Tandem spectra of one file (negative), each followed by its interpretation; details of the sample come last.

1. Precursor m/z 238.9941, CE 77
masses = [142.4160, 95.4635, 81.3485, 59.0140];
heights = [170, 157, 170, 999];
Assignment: Reads as salt cluster ion (C4H9O8PNa-). This scan alone may not settle the call. (p = 0.95). Retention time: 492 s.

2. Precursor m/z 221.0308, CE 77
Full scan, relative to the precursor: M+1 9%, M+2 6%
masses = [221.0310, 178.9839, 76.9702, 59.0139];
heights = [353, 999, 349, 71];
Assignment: Likely inorganic or metal-containing ion. (p = 0.80). Retention time: 492 s.

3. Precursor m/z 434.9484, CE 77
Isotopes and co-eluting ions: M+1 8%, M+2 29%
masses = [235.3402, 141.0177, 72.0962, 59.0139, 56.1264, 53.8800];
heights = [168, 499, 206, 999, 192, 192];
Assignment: Reads as salt cluster ion (C8H15O12PNaK2-). (p = 0.88). Retention time: 492 s.

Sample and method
Mass spectrometer: Thermo Orbitrap Exploris 240
Run type: pooled QC
Sample: material: Bacterial cells
Project: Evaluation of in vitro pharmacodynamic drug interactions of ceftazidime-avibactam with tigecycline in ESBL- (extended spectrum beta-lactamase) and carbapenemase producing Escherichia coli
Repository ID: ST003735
